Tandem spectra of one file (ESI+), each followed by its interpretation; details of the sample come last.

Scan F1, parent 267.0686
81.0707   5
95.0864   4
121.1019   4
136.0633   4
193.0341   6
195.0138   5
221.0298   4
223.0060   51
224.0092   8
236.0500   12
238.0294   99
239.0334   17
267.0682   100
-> Formula candidates: C13H15O4S+ 0.60. The first would be C13H14O4S as [M+H]+. If C13H15O4S+: fragments: 223.0060 C10H7O4S+, 95.0864 C7H11+, 81.0707 C6H9+. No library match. Observed at 4.1 min.

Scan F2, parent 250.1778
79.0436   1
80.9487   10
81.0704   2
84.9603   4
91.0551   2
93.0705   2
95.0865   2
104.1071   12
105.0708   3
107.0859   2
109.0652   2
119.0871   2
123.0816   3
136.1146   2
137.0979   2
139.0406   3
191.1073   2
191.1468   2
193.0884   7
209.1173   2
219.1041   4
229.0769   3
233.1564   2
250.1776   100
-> The ion is C13H25NNaO2+. Another ion of the same compound would help confirm this. Observed at 4.1 min.

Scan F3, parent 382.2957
79.0549   3
81.0707   7 = C6H9+
83.0861   3
93.0705   4
95.0864   7 = C7H11+
105.0708   4
107.0863   6 = C8H11+
109.1017   3
121.1021   3
137.0614   11
254.1750   100 = C14H24NO3+
255.1784   22
277.1836   13
333.1372   3
382.2956   98 = C22H40NO4+ (precursor)
-> Tentative composition C22H40NO4+. This scan alone may not settle the call. Estimated probability 0.84. Observed at 4.1 min.

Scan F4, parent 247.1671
124.0870   100 = C6H10N3+
125.0904   7
148.0889   3
176.1433   8
219.1020   7
247.1675   5 = C12H19N6+ (precursor)
-> Tentative composition C12H19N6+. This scan alone may not settle the call. Estimated probability 0.83. Observed at 4.1 min.

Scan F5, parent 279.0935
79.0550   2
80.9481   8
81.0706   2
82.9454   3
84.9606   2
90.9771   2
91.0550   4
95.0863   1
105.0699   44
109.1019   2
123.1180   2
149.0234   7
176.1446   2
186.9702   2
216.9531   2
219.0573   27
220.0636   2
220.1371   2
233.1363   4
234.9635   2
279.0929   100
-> Tentative composition C18H16OP+. This scan alone may not settle the call. Observed at 4.1 min.

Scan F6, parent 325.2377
81.0703   42 = C6H9+
83.0863   12 = C6H11+
91.0549   14 = C7H7+
93.0709   27 = C7H9+
95.0864   29 = C7H11+
97.1021   10 = C7H13+
105.0709   30 = C8H9+
107.0863   21 = C8H11+
109.1024   23
119.0869   36
121.1024   13
123.1180   12
125.0970   12 = C8H13O+
131.0870   10
133.1029   41
135.0820   13
135.1178   10 = C10H15+
145.1028   25
147.1189   30
149.0976   11
151.1128   14
159.1185   12
257.1935   12
275.2003   100 = C18H27O2+
276.2084   25 = C18H28O2+•
285.1289   11
286.1045   55
307.2257   44 = C19H31O3+
-> The ion is C19H33O4+. This scan alone may not settle the call. Estimated probability 0.98. Observed at 4.1 min.

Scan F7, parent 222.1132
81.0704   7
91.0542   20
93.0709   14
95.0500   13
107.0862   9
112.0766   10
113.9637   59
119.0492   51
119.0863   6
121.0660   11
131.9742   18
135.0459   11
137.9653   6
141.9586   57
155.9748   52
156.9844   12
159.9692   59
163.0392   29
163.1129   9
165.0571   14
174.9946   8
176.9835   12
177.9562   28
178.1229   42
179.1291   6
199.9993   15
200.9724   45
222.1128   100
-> Tentative composition C12H16NO3+. This scan alone may not settle the call. Much of the strong signal is not assigned to this ion. Observed at 4.1 min.

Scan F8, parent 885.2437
91.9298   3
105.0039   2
109.0291   3
116.0654   2
127.0400   3 = C6H7O3+
145.0300   13
149.0226   3 = C8H5O3+
177.0546   44 = C10H9O3+
178.0602   3
199.0372   19 = C10H8NaO3+
259.0609   3 = C14H11O5+
329.0847   2
343.0787   72 = C16H16NaO7+
344.0874   4
357.1276   2
383.7552   3
385.0946   5 = C11H22NaO13+
579.1553   4
597.1650   5
598.7806   3
885.2410   100 = C40H46NaO21+ (precursor)
-> [M+Na]+ of C40H46O21; a weak lead is COc1cc(C=CC(=O)OCC2OC(COC(C)=O)(OC3OC(COC(C)=O)C(O)C(OC(C)=O)C3OC(C)=O)C(OC(=O)C=Cc3ccc(O)c(OC)c3)C2O)ccc1O or something close to it. Class: Carboxylic acids and derivatives. Estimated probability 0.53. Observed at 4.2 min.
Chance of each structure for C40H46O21 [M+Na]+: COc1cc(C=CC(=O)OCC2OC(COC(C)=O)(OC3OC(COC(C)=O)C(OC(C)=O)C(O)C3OC(C)=O)C(OC(=O)C=Cc3ccc(O)c(OC)c3)C2O)ccc1O 0.30; COc1cc(C=CC(=O)OCC2OC(COC(C)=O)(OC3OC(COC(C)=O)C(O)C(OC(C)=O)C3OC(C)=O)C(OC(=O)C=Cc3ccc(O)c(OC)c3)C2O)ccc1O 0.19; COc1cc(C=CC(=O)OCC2OC(COC(C)=O)(OC3OC(COC(C)=O)C(OC(C)=O)C(OC(C)=O)C3O)C(OC(=O)C=Cc3ccc(O)c(OC)c3)C2O)ccc1O 0.12; COc1cc(C=CC(=O)OCC2OC(CO)(OC3OC(COC(C)=O)C(OC(C)=O)C(OC(C)=O)C3OC(C)=O)C(OC(=O)C=Cc3ccc(O)c(OC)c3)C2O)ccc1O 0.06; other 0.33

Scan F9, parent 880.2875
109.0285   15 = C6H5O2+
127.0390   7 = C6H7O3+
145.0303   13
169.0495   15 = C8H9O4+
177.0546   100 = C10H9O3+
178.0581   11
285.0749   4 = C16H13O5+
303.0855   5 = C16H15O6+
345.0965   8 = C18H17O7+
-> [M+NH4]+ of C40H46O21; a weak lead is COc1cc(C=CC(=O)OCC2OC(COC(C)=O)(OC3OC(COC(C)=O)C(O)C(OC(C)=O)C3OC(C)=O)C(OC(=O)C=Cc3ccc(O)c(OC)c3)C2O)ccc1O or something close to it. Class: Carboxylic acids and derivatives. Estimated probability 0.53. Observed at 4.2 min.
Chance of each structure for C40H46O21 [M+NH4]+: COc1cc(C=CC(=O)OCC2OC(COC(C)=O)(OC3OC(COC(C)=O)C(OC(C)=O)C(O)C3OC(C)=O)C(OC(=O)C=Cc3ccc(O)c(OC)c3)C2O)ccc1O 0.30; COc1cc(C=CC(=O)OCC2OC(COC(C)=O)(OC3OC(COC(C)=O)C(O)C(OC(C)=O)C3OC(C)=O)C(OC(=O)C=Cc3ccc(O)c(OC)c3)C2O)ccc1O 0.19; COc1cc(C=CC(=O)OCC2OC(COC(C)=O)(OC3OC(COC(C)=O)C(OC(C)=O)C(OC(C)=O)C3O)C(OC(=O)C=Cc3ccc(O)c(OC)c3)C2O)ccc1O 0.09; other 0.42

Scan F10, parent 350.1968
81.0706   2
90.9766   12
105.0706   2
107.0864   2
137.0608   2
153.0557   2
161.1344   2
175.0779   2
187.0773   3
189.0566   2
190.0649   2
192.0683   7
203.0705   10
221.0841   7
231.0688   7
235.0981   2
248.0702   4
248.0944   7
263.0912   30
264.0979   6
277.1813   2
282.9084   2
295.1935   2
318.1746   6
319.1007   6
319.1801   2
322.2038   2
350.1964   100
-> Small ions: 105.0706 C8H9+, 81.0706 C6H9+. Formula: undetermined. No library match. Observed at 4.2 min.

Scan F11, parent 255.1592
95.0855   5 = C7H11+
109.1012   16 = C8H13+
125.0961   4
135.0804   3
137.0962   6 = C9H13O+
139.0753   11 = C8H11O2+
149.1325   9 = C11H17+
151.1481   9 = C11H19+
167.1431   7 = C11H19O+
191.1430   4 = C13H19O+
193.1587   4
195.1379   100 = C12H19O2+
196.1413   15
232.9279   5
250.9387   4
255.1585   10 = C14H23O4+ (precursor)
-> C14H23O4+; most likely C14H22O4 as [M+H]+. No structure assigned. Estimated probability 0.89. Observed at 4.2 min.

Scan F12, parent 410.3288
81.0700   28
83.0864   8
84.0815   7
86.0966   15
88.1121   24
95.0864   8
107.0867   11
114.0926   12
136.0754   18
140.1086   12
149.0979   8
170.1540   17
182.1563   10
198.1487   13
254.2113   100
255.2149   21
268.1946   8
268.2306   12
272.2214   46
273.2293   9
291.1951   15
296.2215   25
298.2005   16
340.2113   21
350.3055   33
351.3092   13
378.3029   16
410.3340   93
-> Mass differences fit CH4O to 378.3029. Small ions: 170.1540 C10H20NO+, 95.0864 C7H11+, 88.1121 C5H14N+, 86.0966 C5H12N+, 84.0815 C5H10N+, 83.0864 C6H11+, 81.0700 C6H9+. Formula: undetermined. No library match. Observed at 4.2 min.

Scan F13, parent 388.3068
79.0547   56 = C6H7+
81.0703   80 = C6H9+
87.0450   23 = C4H7O2+
89.0601   28
93.0704   46 = C7H9+
95.0500   27 = C6H7O+
95.0862   33 = C7H11+
97.0657   23 = C6H9O+
105.0706   90 = C8H9+
121.1027   23
123.0815   26 = C8H11O+
123.1178   100 = C9H15+
145.1029   27
147.1178   33 = C11H15+
161.0972   30
163.0401   23
163.1132   50
171.1179   45
189.1277   26 = C13H17O+
207.1402   46
209.1180   29 = C12H17O3+
232.9306   27
251.7382   28
268.0159   41
304.2299   50
-> The ion is C21H42NO5+. This scan alone may not settle the call. Estimated probability 0.91. Observed at 4.2 min.

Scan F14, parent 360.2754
79.0544   24 = C6H7+
81.0700   65 = C6H9+
83.0857   24 = C6H11+
91.0544   22 = C7H7+
93.0699   39 = C7H9+
95.0856   32 = C7H11+
97.1012   33 = C7H13+
107.0856   74 = C8H11+
109.1012   60 = C8H13+
119.0856   27 = C9H11+
121.1012   29 = C9H13+
125.0961   49 = C8H13O+
133.1011   39 = C10H13+
135.1168   26 = C10H15+
145.1012   25 = C11H13+
147.1169   26 = C11H15+
149.1325   47 = C11H17+
155.1067   34 = C9H15O2+
159.1169   37 = C12H15+
173.1175   100 = C9H17O3+
177.1275   24 = C12H17O+
187.1329   60 = C10H19O3+
195.1380   49 = C12H19O2+
203.1276   38 = C10H19O4+
227.1643   27 = C13H23O3+
275.2002   92 = C18H27O2+
276.2035   24
307.2259   23 = C19H31O3+
-> C19H38NO5+; most likely C19H34O5 as [M+NH4]+. No structure assigned. Estimated probability 0.90. Observed at 4.2 min.

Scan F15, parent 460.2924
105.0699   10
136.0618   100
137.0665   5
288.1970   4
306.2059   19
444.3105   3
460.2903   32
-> Small ions: 136.0618 C5H6N5+, 105.0699 C8H9+. Formula candidates: C24H38N5O4+ 0.18. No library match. Observed at 4.2 min.

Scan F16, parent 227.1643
79.0544   32 = C6H7+
81.0700   81 = C6H9+
83.0864   31 = C6H11+
84.9599   26
90.9766   78
91.0551   21 = C7H7+
93.0700   76 = C7H9+
95.0856   73 = C7H11+
97.0658   16 = C6H9O+
107.0503   16
107.0855   43 = C8H11+
109.1012   21 = C8H13+
117.0712   13
119.0859   23 = C9H11+
121.1026   33
133.1028   23
135.1167   94 = C10H15+
136.1219   15
145.1030   41
149.1326   46 = C11H17+
159.1169   24 = C12H15+
162.0074   21
163.1116   100 = C11H15O+
163.9425   14
170.0835   18
177.1300   14
181.1247   19
195.1406   15
-> C13H23O3+; most likely C13H22O3 as [M+H]+. No structure assigned. Estimated probability 0.78. Observed at 4.2 min.

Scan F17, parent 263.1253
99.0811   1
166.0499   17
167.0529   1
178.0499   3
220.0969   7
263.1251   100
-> The ion is C13H20NaO4+. Another ion of the same compound would help confirm this. Observed at 4.2 min.

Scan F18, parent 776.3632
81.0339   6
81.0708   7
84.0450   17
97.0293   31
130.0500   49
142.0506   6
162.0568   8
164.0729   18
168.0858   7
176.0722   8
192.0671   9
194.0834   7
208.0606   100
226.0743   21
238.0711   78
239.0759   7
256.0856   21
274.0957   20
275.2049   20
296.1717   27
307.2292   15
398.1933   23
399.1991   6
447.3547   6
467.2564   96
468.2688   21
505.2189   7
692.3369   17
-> Small ions: 142.0506 C6H8NO3+, 130.0500 C5H8NO3+, 84.0450 C4H6NO+, 81.0339 C5H5O+. Formula: undetermined. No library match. Observed at 4.2 min.

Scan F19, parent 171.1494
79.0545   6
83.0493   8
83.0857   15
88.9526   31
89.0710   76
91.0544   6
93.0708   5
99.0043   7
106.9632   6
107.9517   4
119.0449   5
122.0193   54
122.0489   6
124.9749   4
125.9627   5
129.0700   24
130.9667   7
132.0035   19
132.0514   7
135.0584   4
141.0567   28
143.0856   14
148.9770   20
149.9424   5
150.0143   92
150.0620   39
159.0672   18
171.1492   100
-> Tentative composition C9H19N2O+. The call may need more than this one scan. Much of the strong signal is not assigned to this ion. Observed at 4.2 min.

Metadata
Organism or sample type: Zea mays with Bacillus subtilis
MS platform: Q-Exactive
Preparation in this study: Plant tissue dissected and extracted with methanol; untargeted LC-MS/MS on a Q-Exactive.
Sample: treatment: Bacillus subtilis inoculation; material: corn plant tissue; extract: methanol
Data set: Corn-Bacillus Interaction V
Accession: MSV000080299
